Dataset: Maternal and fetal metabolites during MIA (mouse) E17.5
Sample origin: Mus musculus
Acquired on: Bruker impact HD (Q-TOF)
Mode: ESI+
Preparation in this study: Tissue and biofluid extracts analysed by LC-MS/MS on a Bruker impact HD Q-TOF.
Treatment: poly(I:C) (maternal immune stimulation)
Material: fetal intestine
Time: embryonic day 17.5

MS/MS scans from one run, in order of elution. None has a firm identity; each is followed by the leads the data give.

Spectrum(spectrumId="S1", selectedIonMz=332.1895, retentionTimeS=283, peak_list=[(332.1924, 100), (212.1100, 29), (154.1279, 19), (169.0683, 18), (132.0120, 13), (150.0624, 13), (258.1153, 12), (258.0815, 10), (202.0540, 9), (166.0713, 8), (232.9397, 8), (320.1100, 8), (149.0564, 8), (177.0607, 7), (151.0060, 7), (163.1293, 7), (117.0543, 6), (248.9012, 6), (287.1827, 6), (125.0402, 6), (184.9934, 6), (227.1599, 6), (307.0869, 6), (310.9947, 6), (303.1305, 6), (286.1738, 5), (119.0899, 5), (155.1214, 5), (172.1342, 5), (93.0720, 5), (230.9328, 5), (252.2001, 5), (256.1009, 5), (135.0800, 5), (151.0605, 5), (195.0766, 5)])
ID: By mass alone: 172.1342 C9H18NO2+, 117.0543 C5H9O3+.

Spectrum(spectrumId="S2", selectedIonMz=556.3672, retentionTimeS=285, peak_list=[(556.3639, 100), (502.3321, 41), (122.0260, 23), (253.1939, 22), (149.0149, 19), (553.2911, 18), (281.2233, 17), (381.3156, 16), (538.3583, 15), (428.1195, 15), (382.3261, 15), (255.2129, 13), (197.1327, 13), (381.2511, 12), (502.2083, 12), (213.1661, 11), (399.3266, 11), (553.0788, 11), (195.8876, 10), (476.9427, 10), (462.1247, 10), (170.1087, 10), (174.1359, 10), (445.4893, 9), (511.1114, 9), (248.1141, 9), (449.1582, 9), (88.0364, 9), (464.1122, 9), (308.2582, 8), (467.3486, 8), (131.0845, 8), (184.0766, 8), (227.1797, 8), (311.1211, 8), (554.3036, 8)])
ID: Ion C30H54NO6S+, likely [M+H]+ of C30H53NO6S; structure open. Likely class: Steroids and steroid derivatives. A better scan would help confirm this. (p = 0.83).
Peaks:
556.3639 = C30H54NO6S+ precursor
538.3583 = C30H52NO5S+
399.3266 = C27H43O2+
381.3156 = C27H41O+
381.2511 = C21H35NO5+•
311.1211 = C15H21NO4S+•
308.2582 = C19H34NO2+
253.1939 = C19H25+
248.1141 = C10H18NO6+
227.1797 = C17H23+
213.1661 = C13H25S+
197.1327 = C15H17+
184.0766 = C12H10NO+
170.1087 = C13H14+•

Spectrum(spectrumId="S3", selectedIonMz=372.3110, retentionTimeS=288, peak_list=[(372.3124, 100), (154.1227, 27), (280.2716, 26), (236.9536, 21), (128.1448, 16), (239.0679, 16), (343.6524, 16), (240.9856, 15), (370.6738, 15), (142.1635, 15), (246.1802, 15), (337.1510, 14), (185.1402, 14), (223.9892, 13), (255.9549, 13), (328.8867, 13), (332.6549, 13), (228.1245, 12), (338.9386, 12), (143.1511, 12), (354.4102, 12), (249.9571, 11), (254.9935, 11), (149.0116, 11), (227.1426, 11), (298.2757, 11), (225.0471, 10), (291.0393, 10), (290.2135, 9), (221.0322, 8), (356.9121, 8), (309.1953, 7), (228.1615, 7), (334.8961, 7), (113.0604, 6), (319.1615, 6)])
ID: Tentative composition C21H42NO4+. Some main peaks are unassigned, so the spectrum may be mixed.

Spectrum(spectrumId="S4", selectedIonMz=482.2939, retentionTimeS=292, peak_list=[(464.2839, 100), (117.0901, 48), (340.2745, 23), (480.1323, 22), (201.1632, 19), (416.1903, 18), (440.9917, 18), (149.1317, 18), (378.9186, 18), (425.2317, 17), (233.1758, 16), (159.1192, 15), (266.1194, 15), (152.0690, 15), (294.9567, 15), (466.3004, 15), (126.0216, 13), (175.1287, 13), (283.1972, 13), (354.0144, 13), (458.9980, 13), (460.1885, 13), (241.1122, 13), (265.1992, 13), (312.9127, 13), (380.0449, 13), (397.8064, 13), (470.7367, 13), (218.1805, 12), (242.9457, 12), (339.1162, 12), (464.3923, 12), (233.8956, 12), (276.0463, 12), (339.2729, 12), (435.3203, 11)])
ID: Candidate ion formulas, none certain: C26H44NO5S+ (59% of fragment height). Assuming C26H44NO5S+: assigned ions: 464.2839 C26H42NO4S+, 339.2729 C21H39OS+, 265.1992 C17H29S+, 241.1122 C9H21O5S+, 233.1758 C12H25O4+, 201.1632 C15H21+, 149.1317 C11H17+, 126.0216 C2H8NO3S+, 117.0901 C6H13O2+. Precursor loses H2O to 464.2839.

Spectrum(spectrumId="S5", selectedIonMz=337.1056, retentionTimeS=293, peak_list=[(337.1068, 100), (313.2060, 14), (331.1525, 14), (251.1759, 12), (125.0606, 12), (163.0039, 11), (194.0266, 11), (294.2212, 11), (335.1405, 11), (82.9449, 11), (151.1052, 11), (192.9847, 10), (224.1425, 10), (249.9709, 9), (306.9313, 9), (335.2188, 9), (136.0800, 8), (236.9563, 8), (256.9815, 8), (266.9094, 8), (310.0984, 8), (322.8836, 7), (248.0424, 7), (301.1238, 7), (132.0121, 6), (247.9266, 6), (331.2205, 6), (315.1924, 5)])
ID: Tentative composition C18H18NaO5+. A better scan would help confirm this.

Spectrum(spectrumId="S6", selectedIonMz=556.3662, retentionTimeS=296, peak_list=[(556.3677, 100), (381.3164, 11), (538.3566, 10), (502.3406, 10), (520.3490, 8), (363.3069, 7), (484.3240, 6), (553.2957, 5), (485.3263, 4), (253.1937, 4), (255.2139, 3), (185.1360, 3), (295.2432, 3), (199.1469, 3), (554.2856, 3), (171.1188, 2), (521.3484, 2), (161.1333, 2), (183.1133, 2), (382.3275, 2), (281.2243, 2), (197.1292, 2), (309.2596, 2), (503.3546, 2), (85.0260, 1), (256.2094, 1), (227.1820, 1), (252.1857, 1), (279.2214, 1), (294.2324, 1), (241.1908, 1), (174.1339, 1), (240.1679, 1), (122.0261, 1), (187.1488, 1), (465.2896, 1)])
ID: Ion C30H54NO6S+, likely [M+H]+ of C30H53NO6S; structure open. Likely class: Steroids and steroid derivatives. (p = 0.88).
Peaks:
556.3677 = C30H54NO6S+ precursor
538.3566 = C30H52NO5S+
520.3490 = C30H50NO4S+
484.3240 = C30H46NO2S+
465.2896 = C26H43NO4S+•
381.3164 = C27H41O+
309.2596 = C20H37S+
295.2432 = C22H31+
279.2214 = C17H29NO2+•
256.2094 = C15H30NS+
255.2139 = C16H31S+
227.1820 = C14H27S+
187.1488 = C14H19+
185.1360 = C11H21S+
161.1333 = C12H17+

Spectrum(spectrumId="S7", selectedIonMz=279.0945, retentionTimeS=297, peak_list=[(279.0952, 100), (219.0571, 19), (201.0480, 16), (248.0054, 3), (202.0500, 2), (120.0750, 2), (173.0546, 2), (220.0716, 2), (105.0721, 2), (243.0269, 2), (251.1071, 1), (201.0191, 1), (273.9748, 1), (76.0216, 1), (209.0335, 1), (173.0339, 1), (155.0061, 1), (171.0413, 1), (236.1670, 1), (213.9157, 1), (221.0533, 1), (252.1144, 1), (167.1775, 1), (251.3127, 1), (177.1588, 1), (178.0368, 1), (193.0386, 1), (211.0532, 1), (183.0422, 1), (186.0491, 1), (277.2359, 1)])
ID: Tentative composition C18H16OP+.

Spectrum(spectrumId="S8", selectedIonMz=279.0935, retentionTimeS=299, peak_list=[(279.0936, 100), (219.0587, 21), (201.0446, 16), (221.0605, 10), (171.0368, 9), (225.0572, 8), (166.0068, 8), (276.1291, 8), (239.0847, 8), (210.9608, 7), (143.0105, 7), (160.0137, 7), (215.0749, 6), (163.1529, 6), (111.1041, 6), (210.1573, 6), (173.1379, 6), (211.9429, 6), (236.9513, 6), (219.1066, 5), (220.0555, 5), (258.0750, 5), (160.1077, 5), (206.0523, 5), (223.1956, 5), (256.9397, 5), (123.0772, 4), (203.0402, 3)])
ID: Tentative composition C18H16OP+. A better scan would help confirm this.

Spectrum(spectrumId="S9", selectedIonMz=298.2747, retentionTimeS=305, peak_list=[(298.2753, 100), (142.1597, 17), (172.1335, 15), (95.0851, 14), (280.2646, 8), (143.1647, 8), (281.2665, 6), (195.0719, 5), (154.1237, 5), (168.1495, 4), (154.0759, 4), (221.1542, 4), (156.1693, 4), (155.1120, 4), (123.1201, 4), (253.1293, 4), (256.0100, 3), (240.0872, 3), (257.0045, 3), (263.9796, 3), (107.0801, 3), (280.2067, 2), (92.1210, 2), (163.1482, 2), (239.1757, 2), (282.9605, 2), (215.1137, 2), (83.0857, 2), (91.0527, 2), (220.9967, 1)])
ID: Ion C18H36NO2+, likely [M+H]+ of C18H35NO2; structure open.

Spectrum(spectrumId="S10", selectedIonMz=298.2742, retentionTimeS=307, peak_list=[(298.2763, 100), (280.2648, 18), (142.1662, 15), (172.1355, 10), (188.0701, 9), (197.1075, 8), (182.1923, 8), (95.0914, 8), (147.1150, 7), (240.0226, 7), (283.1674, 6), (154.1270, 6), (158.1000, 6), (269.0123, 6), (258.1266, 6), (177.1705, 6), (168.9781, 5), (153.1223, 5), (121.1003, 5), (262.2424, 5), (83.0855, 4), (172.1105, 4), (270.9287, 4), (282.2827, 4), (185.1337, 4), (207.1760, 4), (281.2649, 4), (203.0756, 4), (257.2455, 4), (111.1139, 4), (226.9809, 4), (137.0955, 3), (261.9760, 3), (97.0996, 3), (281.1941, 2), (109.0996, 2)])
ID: Ion formula C18H36NO2+; adduct and structure open.

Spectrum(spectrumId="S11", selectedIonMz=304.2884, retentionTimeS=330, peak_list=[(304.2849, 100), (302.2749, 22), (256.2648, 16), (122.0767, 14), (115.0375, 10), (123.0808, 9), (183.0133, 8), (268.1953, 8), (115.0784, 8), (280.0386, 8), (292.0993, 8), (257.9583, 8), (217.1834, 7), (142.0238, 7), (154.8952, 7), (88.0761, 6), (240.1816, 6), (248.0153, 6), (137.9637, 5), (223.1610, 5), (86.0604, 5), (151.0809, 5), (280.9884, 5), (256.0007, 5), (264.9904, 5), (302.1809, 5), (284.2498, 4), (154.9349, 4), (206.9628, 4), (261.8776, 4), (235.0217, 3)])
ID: By mass alone: 88.0761 C4H10NO+, 86.0604 C4H8NO+.

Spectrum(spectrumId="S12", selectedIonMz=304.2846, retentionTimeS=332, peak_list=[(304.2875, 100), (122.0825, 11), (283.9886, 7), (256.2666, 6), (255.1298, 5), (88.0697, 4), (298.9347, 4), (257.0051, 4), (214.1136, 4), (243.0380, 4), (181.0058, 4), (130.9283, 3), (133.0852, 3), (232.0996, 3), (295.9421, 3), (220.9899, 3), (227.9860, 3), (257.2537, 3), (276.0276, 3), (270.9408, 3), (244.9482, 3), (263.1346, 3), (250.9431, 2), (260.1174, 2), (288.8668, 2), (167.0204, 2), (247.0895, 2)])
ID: Tentative composition C17H38NO3+.

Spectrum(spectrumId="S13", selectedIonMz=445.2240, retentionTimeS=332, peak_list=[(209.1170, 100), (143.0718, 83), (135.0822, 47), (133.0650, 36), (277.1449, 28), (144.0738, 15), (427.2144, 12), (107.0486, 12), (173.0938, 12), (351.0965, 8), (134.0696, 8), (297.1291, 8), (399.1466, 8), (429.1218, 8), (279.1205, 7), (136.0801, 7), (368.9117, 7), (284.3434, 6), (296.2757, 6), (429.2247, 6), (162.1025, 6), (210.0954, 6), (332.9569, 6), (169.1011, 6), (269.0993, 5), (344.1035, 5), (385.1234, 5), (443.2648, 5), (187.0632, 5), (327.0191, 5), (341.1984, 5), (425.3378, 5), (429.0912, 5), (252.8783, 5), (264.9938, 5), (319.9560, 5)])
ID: Ion C25H33O7+, likely [M+H]+ of C25H32O7; structure open. A better scan would help confirm this. (p = 0.75).
Peaks:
427.2144 = C25H31O6+
341.1984 = C18H29O6+
297.1291 = C22H17O+
277.1449 = C16H21O4+
209.1170 = C12H17O3+
169.1011 = C13H13+
133.0650 = C9H9O+
107.0486 = C7H7O+
Ranked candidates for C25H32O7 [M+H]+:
0.15 C=C(C)C(=O)OCC(O)COc1ccc(C(C)(C)c2ccc(OCC(O)CO)cc2)cc1 (in silico)
0.85 something else

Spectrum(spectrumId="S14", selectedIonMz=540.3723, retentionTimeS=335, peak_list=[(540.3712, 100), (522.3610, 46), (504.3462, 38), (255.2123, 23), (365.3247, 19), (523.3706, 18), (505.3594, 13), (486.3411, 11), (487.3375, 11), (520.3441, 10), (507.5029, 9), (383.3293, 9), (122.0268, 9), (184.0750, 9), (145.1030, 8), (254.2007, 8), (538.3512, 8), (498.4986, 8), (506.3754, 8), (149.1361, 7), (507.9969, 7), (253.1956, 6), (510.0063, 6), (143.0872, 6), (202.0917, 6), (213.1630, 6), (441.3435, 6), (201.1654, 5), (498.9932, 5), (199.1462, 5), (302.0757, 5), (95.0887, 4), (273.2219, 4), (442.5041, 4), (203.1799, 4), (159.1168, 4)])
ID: Tentative composition C30H54NO5S+. A better scan would help confirm this. (p = 0.71).
Peaks:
540.3712 = C30H54NO5S+ precursor
523.3706 = C30H53NO4S+•
522.3610 = C30H52NO4S+
505.3594 = C30H51NO3S+•
486.3411 = C30H48NO2S+
383.3293 = C27H43O+
365.3247 = C24H45S+
273.2219 = C19H29O+
255.2123 = C19H27+
253.1956 = C19H25+
213.1630 = C16H21+
203.1799 = C15H23+
201.1654 = C15H21+
184.0750 = C12H10NO+
159.1168 = C12H15+
122.0268 = C3H8NO2S+

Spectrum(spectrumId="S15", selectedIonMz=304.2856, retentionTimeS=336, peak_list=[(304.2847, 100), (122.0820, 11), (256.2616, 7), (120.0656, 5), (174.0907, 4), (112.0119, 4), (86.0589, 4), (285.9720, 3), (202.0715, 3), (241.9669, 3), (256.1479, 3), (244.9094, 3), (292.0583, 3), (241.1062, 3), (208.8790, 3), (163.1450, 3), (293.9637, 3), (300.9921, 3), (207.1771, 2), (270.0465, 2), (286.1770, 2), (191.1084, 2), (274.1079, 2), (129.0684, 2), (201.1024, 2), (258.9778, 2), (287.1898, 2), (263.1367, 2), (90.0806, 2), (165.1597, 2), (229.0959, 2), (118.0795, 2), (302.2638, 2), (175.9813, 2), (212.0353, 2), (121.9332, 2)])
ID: Tentative composition C17H38NO3+.

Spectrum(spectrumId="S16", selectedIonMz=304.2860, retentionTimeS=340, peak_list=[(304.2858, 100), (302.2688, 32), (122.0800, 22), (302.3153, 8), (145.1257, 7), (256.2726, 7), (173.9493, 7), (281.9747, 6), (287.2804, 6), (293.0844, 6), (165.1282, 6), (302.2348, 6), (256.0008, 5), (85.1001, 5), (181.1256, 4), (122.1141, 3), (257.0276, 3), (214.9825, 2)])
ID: Tentative composition C17H38NO3+. A better scan would help confirm this.
